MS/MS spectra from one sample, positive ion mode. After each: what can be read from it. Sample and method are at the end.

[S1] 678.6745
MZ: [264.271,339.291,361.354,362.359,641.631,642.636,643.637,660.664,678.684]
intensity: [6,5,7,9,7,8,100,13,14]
label: ["C18H34N+","C21H39O3+",null,null,null,null,"C44H83O2+ (loss of H2O + NH3)","C44H86NO2+ (loss of H2O)","precursor"]
Result: Tentatively the lipid Cer 44:1;O2 (C44H87NO3, [M+H]+). It comes off at 549 s.

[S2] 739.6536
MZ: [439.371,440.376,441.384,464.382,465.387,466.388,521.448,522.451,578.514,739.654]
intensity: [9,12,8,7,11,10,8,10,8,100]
label: [null,"C26H50NO4+",null,null,"C24H53N2O6+","C28H52NO4+",null,"C32H60NO4+","C36H68NO4+","precursor"]
Result: Ion formula probably C44H87N2O6+. It comes off at 550 s.

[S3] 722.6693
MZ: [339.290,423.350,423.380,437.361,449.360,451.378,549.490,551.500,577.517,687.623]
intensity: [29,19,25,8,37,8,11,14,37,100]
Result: Ion formula probably C45H88NO5+. It comes off at 552 s.

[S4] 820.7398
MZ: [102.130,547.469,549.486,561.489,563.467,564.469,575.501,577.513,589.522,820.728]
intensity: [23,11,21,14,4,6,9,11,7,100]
label: [null,"C35H63O4+","C35H65O4+","C36H65O4+","C35H63O5+","C34H62NO5+","C37H67O4+",null,"C38H69O4+",null]
Result: Ion formula probably C51H98NO6+. Class: Glycerolipids. It comes off at 553 s.

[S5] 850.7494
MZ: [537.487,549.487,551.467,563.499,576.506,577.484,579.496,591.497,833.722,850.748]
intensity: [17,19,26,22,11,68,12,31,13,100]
label: ["C34H65O4+","C35H65O4+","C34H63O5+",null,null,"C36H65O5+","C36H67O5+","C37H67O5+","C52H97O7+ (loss of NH3)","precursor"]
Result: Ion formula probably C52H100NO7+. It comes off at 553 s.

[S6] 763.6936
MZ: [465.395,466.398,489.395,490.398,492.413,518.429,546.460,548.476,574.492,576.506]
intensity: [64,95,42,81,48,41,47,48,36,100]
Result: Ion formula probably C47H91N2O5+. Another ion of the same compound would help confirm this. It comes off at 554 s.

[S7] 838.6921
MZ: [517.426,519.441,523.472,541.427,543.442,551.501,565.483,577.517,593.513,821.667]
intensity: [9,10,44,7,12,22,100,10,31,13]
label: ["C33H57O4+","C33H59O4+","C33H63O4+","C35H57O4+","C35H59O4+","C35H67O4+","C35H65O5+","C37H69O4+","C37H69O5+","C53H89O6+ (loss of NH3)"]
Result: Ion formula probably C53H92NO6+. It comes off at 555 s.

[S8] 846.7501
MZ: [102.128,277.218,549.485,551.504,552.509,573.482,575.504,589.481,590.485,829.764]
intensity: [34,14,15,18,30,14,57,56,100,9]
label: [null,"C18H29O2+","C35H65O4+","C35H67O4+",null,null,"C37H67O4+","C37H65O5+",null,null]
Result: Ion formula C53H100NO6+; adduct and structure open. Class: Glycerolipids. It comes off at 555 s.

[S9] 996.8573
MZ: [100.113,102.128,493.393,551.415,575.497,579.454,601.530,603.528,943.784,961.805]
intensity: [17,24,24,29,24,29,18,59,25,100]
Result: Ion formula probably C59H116N2O7P+. What was isolated is the M+1 isotope of that ion. It comes off at 556 s.

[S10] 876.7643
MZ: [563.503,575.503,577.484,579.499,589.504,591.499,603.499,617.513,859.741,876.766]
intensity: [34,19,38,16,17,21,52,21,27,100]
label: ["C36H67O4+","C37H67O4+","C36H65O5+","C36H67O5+","C34H69O7+","C37H67O5+","C38H67O5+","C39H69O5+","C54H99O7+ (loss of NH3)","precursor"]
Result: Ion C54H102NO7+, likely [M+NH4]+ of C54H98O7; structure open. Class: Glycerolipids. It comes off at 557 s.

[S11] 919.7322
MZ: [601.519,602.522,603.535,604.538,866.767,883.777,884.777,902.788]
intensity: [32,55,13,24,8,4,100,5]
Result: Ion formula C57H100NaO7+; adduct and structure open. Class: Glycerolipids. Another ion of the same compound would help confirm this. It comes off at 558 s.

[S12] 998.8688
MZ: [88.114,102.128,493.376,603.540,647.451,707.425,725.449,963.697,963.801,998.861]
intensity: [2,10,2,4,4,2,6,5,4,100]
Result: By mass alone: 102.128 C6H16N+, 88.114 C5H14N+. No confident formula. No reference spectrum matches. It comes off at 559 s.

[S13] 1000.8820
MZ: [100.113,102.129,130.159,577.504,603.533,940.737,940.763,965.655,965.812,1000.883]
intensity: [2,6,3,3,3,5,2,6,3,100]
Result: By mass alone: 130.159 C8H20N+, 102.129 C6H16N+, 100.113 C6H14N+. No confident formula. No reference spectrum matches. It comes off at 559 s.

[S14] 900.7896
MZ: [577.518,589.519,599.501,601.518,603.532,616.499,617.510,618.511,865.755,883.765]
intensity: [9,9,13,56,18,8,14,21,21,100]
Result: Losses from the precursor: NH3 to 883.765, H2O + NH3 to 865.755. No confident formula. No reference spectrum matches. It comes off at 563 s.

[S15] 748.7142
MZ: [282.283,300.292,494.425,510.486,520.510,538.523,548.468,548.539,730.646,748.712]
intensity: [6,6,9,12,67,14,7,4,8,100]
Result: Tentative formulas, best first: C48H94NO4+ (65% of fragment height). If C48H94NO4+: main product ions: 548.539 C36H70NO2+, 538.523 C34H68NO3+, 520.510 C34H66NO2+, 510.486 C32H64NO3+, 494.425 C30H56NO4+, 300.292 C18H38NO2+. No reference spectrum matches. It comes off at 565 s.

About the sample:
Sample origin: Homo sapiens
This injection: material: white adipose tissue; dose: 1 uM; time: 7 days; method: positive ion mode
Data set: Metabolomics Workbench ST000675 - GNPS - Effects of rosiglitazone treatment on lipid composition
Tags: Metabolomics Workbench, ST000675, MS analysis
